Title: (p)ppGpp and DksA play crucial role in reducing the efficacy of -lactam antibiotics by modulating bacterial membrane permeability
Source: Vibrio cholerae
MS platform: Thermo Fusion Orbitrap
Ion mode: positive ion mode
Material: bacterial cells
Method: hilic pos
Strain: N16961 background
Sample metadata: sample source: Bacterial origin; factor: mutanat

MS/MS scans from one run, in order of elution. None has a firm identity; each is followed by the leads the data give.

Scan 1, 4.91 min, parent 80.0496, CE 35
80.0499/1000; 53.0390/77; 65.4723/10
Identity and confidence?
The ion is C5H6N+. A better scan would help confirm this. (p = 0.98).
Fragment ions: 53.0390 C4H5+; 80.0499 C5H6N+ (precursor)

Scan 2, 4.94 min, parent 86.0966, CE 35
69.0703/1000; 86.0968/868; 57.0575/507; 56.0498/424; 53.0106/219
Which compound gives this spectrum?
Ion C5H12N+, likely [M+H]+ of C5H11N; structure open. (p = 0.89).
Fragment ions: 56.0498 C3H6N+; 69.0703 C5H9+; 86.0968 C5H12N+ (precursor)
Structure candidates for C5H11N [M+H]+, most likely first: pentan-2-imine, CCCC(C)=N, p=6%; 2-methylbutan-1-imine, CCC(C)C=N, p=6%; something else, p=88%

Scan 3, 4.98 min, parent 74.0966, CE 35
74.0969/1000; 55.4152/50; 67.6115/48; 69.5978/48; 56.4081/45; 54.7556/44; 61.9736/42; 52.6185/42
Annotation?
The ion is C4H12N+. A better scan would help confirm this.

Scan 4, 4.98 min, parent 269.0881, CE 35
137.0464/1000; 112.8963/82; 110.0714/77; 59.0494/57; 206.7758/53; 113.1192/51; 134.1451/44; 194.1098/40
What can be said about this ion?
Tentatively Inosine, O=c1nc[nH]c2c1ncn2C1OC(CO)C(O)C1O (C10H12N4O5, [M+H]+). (p = 0.59).
Fragment ions: 59.0494 C3H7O+; 110.0714 C5H8N3+; 137.0464 C5H5N4O+
Structure candidates for C10H12N4O5 [M+H]+, most likely first: Inosine, O=c1nc[nH]c2c1ncn2C1OC(CO)C(O)C1O, p=59%; Allopurinol riboside, OCC1OC(n2ncc3c(O)ncnc32)C(O)C1O, p=8%; something else, p=33%

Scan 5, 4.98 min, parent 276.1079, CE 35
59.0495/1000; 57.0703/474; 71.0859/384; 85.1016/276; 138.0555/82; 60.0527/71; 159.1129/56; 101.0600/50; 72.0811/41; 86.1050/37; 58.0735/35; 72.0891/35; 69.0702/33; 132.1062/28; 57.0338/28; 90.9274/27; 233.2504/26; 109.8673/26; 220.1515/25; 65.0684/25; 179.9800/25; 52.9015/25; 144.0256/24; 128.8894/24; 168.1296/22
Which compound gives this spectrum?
Tentative composition C11H18NO7+. (p = 0.77) The spectrum may be mixed.
Fragment ions: 57.0703 C4H9+; 59.0495 C3H7O+; 71.0859 C5H11+; 72.0811 C4H10N+; 85.1016 C6H13+; 101.0600 C5H9O2+; 138.0555 C7H8NO2+

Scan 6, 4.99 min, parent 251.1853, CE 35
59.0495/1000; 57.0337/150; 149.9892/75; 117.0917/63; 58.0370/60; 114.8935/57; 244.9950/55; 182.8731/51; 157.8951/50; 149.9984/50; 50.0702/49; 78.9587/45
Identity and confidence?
Tentatively Tetrapropylene glycol, CC(O)COC(C)COC(C)COC(C)CO (C12H26O5, [M+H]+). A better scan would help confirm this. (p = 0.59).
Fragment ions: 57.0337 C3H5O+; 59.0495 C3H7O+; 117.0917 C6H13O2+
Structure candidates for C12H26O5 [M+H]+, most likely first: Tetrapropylene glycol, CC(O)COC(C)COC(C)COC(C)CO, p=59%; CC(O)COC(C)COCC(C)OCC(C)O, p=6%; something else, p=35%

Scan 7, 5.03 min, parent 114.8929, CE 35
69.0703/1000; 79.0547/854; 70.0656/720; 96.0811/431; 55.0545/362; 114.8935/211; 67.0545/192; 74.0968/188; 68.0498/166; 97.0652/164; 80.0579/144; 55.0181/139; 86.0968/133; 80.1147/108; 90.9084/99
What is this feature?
Unassigned. The spectrum may be mixed.

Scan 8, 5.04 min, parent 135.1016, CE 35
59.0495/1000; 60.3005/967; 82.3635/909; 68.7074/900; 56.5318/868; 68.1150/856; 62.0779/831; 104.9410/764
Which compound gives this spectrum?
Ion C6H15O3+, likely [M+H]+ of C6H14O3; structure open. Some main peaks are unassigned, so the spectrum may be mixed.

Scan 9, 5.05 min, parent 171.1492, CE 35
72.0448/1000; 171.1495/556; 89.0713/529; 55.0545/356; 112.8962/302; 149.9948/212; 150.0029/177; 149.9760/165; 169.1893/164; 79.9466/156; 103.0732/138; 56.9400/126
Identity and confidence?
Tentatively 3-Cyclohexyl-1,1-dimethylurea, CN(C)C(=O)NC1CCCCC1 (C9H18N2O, [M+H]+). A better scan would help confirm this. (p = 0.51).
Fragment ions: 55.0545 C4H7+; 72.0448 C3H6NO+; 89.0713 C3H9N2O+; 171.1495 C9H19N2O+ (precursor)
Structure candidates for C9H18N2O [M+H]+, most likely first: 3-Cyclohexyl-1,1-dimethylurea, CN(C)C(=O)NC1CCCCC1, p=51%; N,N,4,4,6-pentamethyl-5,6-dihydro-1,3-oxazin-2-amine, CC1CC(C)(C)N=C(N(C)C)O1, p=6%; something else, p=43%

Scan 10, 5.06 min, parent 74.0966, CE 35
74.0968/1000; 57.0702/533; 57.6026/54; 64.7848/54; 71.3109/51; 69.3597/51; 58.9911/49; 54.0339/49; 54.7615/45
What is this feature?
The ion is C4H12N+. (p = 1.00).
Fragment ions: 57.0702 C4H9+; 74.0968 C4H12N+ (precursor)

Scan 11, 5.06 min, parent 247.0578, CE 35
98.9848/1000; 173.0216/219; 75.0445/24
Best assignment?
[M+H]+ of C6H15O8P, probably glycero-3-phospho-(1'-glycerol), O=P(O)(OCC(O)CO)OCC(O)CO. (p = 0.72).
Fragment ions: 98.9848 H4O4P+; 173.0216 C3H10O6P+
Structure candidates for C6H15O8P [M+H]+, most likely first: glycero-3-phospho-(1'-glycerol), O=P(O)(OCC(O)CO)OCC(O)CO, p=72%; O=P(O)(OCC(O)CO)OC(CO)CO, p=4%; something else, p=24%

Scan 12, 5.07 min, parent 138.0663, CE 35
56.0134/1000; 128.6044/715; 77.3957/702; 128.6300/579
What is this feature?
The ion is C6H8N3O+. A better scan would help confirm this.

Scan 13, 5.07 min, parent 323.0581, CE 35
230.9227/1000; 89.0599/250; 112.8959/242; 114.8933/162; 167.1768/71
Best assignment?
Reads as inorganic or metal-containing ion. (p = 0.80) The spectrum may be mixed.

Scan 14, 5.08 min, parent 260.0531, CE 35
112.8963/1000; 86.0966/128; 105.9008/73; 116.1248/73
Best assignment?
Reads as inorganic or metal-containing ion. (p = 0.65) The spectrum may be mixed.

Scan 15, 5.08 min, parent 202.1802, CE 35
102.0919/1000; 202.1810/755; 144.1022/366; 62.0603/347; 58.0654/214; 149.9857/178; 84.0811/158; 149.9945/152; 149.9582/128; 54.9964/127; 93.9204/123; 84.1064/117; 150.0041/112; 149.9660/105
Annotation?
Tentatively 4-Hydroxy-1-(2-hydroxyethyl)-2,2,6,6-tetramethylpiperidine, CC1(C)CC(O)CC(C)(C)N1CCO (C11H23NO2, [M+H]+). (p = 0.54).
Fragment ions: 58.0654 C3H8N+; 62.0603 C2H8NO+; 84.0811 C5H10N+; 102.0919 C5H12NO+; 144.1022 C7H14NO2+; 202.1810 C11H24NO2+ (precursor)
Structure candidates for C11H23NO2 [M+H]+, most likely first: 4-Hydroxy-1-(2-hydroxyethyl)-2,2,6,6-tetramethylpiperidine, CC1(C)CC(O)CC(C)(C)N1CCO, p=54%; 1-(1-hydroxyethyl)-2,2,6,6-tetramethylpiperidin-4-ol, CC(O)N1C(C)(C)CC(O)CC1(C)C, p=5%; something else, p=41%

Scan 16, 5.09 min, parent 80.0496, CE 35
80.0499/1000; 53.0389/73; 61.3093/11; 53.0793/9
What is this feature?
The ion is C5H6N+. (p = 0.99).
Fragment ions: 53.0389 C4H5+; 80.0499 C5H6N+ (precursor)
